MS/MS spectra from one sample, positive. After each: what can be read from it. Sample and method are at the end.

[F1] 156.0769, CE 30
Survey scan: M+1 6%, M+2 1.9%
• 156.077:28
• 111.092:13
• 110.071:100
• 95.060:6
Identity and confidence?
Likely histidine, NC(Cc1c[nH]cn1)C(=O)O (C6H9N3O2, [M+H]+). Class: Carboxylic acids and derivatives. Retention 9.2 min.
Structure candidates for C6H9N3O2 [M+H]+, most likely first: histidine, NC(Cc1c[nH]cn1)C(=O)O, p=0.89; other, p=0.11
Annotated peaks: m/z 156.077 precursor; m/z 110.071 C5H8N3+ histidine immonium; m/z 95.060 C5H7N2+ (loss of CH3NO2)

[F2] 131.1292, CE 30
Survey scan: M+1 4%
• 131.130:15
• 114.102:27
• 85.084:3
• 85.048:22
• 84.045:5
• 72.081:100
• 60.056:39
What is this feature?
Likely Agmatine, N=C(N)NCCCCN or a close isomer (C5H14N4, [M+H]+). Retention 9.2 min.
Structure candidates for C5H14N4 [M+H]+, most likely first: Agmatine, N=C(N)NCCCCN, p=0.45; other, p=0.55
Annotated peaks: m/z 131.130 precursor; m/z 114.102 C5H12N3+ (loss of NH3); m/z 72.081 C4H10N+ (loss of CH5N3)

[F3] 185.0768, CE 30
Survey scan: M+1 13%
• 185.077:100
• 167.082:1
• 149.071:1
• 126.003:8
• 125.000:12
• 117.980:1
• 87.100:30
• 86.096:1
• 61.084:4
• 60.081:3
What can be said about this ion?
Ion formula C5H15NO4P+; adduct and structure open. The selected precursor is its M+1 isotope peak. Retention 9.2 min.

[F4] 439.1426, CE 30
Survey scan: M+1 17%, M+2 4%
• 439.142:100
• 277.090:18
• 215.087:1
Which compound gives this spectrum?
C15H28NaO13+; most likely C15H28O13 as [M+Na]+. No structure assigned. A better scan would help confirm this. Retention 9.2 min.
Annotated peaks: m/z 439.142 precursor; m/z 277.090 C9H18NaO8+ (loss of C6H10O5)

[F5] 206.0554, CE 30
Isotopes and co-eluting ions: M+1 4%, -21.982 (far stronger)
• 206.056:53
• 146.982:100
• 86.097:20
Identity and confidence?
Likely Phosphocholine, C[N+](C)(C)CCOP(=O)([O-])O (C5H14NO4P, [M+Na]+). Retention 9.2 min.
Structure candidates for C5H14NO4P [M+Na]+, most likely first: Phosphocholine, C[N+](C)(C)CCOP(=O)([O-])O, p=0.89; other, p=0.11
Annotated peaks: m/z 206.056 precursor; m/z 146.982 C2H5NaO4P+ (loss of C3H9N); m/z 86.097 C5H12N+ (loss of H2NaO4P)

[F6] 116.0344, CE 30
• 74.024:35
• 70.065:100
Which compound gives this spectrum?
Ion formula probably C4H6NO3+. Some main peaks are unassigned, so the spectrum may be mixed. The spectrum may be mixed. Retention 9.2 min.

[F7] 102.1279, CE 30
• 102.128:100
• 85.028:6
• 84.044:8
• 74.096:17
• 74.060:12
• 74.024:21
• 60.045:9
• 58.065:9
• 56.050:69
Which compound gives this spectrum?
C6H16N+; most likely C6H15N as [M+H]+. No structure assigned. The spectrum may be mixed. Retention 9.2 min.

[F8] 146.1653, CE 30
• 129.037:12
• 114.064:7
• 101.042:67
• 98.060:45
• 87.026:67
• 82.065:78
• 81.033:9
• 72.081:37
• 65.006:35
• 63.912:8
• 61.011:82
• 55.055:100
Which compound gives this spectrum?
Likely spermidine, NCCCCNCCCN or a close isomer (C7H19N3, [M+H]+). Some main peaks are unassigned, so the spectrum may be mixed. The spectrum may be mixed. Retention 9.2 min.

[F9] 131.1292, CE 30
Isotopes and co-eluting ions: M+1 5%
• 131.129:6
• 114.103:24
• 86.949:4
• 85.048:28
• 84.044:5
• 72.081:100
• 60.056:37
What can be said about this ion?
Likely Agmatine, N=C(N)NCCCCN or a close isomer (C5H14N4, [M+H]+). Class: Organonitrogen compounds. Retention 9.3 min.
Structure candidates for C5H14N4 [M+H]+, most likely first: Agmatine, N=C(N)NCCCCN, p=0.45; other, p=0.55
Annotated peaks: m/z 131.129 precursor; m/z 114.103 C5H12N3+ (loss of NH3); m/z 72.081 C4H10N+ (loss of CH5N3)

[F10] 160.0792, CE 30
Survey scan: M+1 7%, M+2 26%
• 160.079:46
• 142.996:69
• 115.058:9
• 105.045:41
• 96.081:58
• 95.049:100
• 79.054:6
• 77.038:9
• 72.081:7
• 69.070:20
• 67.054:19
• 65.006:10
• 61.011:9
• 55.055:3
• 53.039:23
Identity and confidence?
Tentatively 6-methylsulfinylhexanenitrile, C[S+]([O-])CCCCCC#N (C7H13NOS, [M+H]+). Retention 9.3 min.
Structure candidates for C7H13NOS [M+H]+, most likely first: 6-methylsulfinylhexanenitrile, C[S+]([O-])CCCCCC#N, p=0.52; 6-(methylthio)hexanenitrile oxide, CSCCCCCC#[N+][O-], p=0.07; other, p=0.41
Annotated peaks: m/z 160.079 precursor; m/z 115.058 C6H11S+ (loss of CH3NO); m/z 96.081 C6H10N+ (loss of CH4OS); m/z 95.049 C6H7O+ (loss of CH7NS); m/z 79.054 C6H7+ (loss of CH7NOS); m/z 77.038 C6H5+ (loss of CH9NOS); m/z 72.081 C4H10N+ (loss of C3H4OS); m/z 69.070 C5H9+ (loss of C2H5NOS); m/z 67.054 C5H7+ (loss of C2H7NOS); m/z 65.006 CH5OS+ (loss of C6H9N); m/z 61.011 C2H5S+ (loss of C5H9NO); m/z 53.039 C4H5+ (loss of C3H9NOS)

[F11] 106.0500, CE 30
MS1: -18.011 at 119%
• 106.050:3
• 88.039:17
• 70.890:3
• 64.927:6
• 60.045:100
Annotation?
Tentatively SERINE, NC(CO)C(=O)O (C3H7NO3, [M+H]+). Class: Carboxylic acids and derivatives. Retention 9.3 min.
Structure candidates for C3H7NO3 [M+H]+, most likely first: SERINE, NC(CO)C(=O)O, p=0.62; other, p=0.38
Annotated peaks: m/z 106.050 precursor; m/z 88.039 C3H6NO2+ (loss of H2O); m/z 60.045 C2H6NO+ (loss of CH2O2)

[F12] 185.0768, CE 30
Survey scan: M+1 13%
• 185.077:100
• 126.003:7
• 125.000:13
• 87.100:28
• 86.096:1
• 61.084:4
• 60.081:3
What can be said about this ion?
Ion formula C5H15NO4P+; adduct and structure open. The selected precursor is its M+1 isotope peak. Retention 9.3 min.

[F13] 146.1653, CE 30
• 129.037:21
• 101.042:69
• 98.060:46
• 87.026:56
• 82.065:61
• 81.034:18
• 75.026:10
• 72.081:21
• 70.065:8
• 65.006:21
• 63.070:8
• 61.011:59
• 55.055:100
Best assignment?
Likely spermidine, NCCCCNCCCN or a close isomer (C7H19N3, [M+H]+). Some main peaks are unassigned, so the spectrum may be mixed. The spectrum may be mixed. Retention 9.3 min.

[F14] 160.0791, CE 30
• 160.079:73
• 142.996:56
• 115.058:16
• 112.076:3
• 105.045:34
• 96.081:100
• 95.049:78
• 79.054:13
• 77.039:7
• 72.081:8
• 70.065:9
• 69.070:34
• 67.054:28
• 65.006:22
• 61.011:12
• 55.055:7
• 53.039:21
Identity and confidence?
Tentatively 6-methylsulfinylhexanenitrile, C[S+]([O-])CCCCCC#N (C7H13NOS, [M+H]+). Retention 9.3 min.
Structure candidates for C7H13NOS [M+H]+, most likely first: 6-methylsulfinylhexanenitrile, C[S+]([O-])CCCCCC#N, p=0.52; 6-(methylthio)hexanenitrile oxide, CSCCCCCC#[N+][O-], p=0.07; other, p=0.41
Annotated peaks: m/z 160.079 precursor; m/z 115.058 C6H11S+ (loss of CH3NO); m/z 96.081 C6H10N+ (loss of CH4OS); m/z 95.049 C6H7O+ (loss of CH7NS); m/z 79.054 C6H7+ (loss of CH7NOS); m/z 77.039 C6H5+ (loss of CH9NOS); m/z 72.081 C4H10N+ (loss of C3H4OS); m/z 70.065 C4H8N+ (loss of C3H6OS); m/z 69.070 C5H9+ (loss of C2H5NOS); m/z 67.054 C5H7+ (loss of C2H7NOS); m/z 65.006 CH5OS+ (loss of C6H9N); m/z 61.011 C2H5S+ (loss of C5H9NO); m/z 55.055 C4H7+ (loss of C3H7NOS); m/z 53.039 C4H5+ (loss of C3H9NOS)

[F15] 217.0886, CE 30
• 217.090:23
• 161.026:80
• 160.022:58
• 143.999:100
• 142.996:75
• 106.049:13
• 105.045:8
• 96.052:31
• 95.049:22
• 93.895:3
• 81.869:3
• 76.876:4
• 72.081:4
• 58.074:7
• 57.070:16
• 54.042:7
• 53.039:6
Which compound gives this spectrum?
Likely magnesium adduct ion: MgC4H16N3O4Na+. Retention 9.3 min.

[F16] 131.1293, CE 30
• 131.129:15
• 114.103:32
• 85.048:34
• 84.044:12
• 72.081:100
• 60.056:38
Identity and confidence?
Likely Agmatine, N=C(N)NCCCCN or a close isomer (C5H14N4, [M+H]+). Retention 9.3 min.
Structure candidates for C5H14N4 [M+H]+, most likely first: Agmatine, N=C(N)NCCCCN, p=0.45; other, p=0.55
Annotated peaks: m/z 131.129 precursor; m/z 114.103 C5H12N3+ (loss of NH3); m/z 72.081 C4H10N+ (loss of CH5N3)

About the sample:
Source: Arabidopsis thaliana
Acquired on: Thermo Q Exactive HF hybrid Orbitrap
This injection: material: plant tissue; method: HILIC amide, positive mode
Project: Arabidopsis Nit1 knockout metabolomics
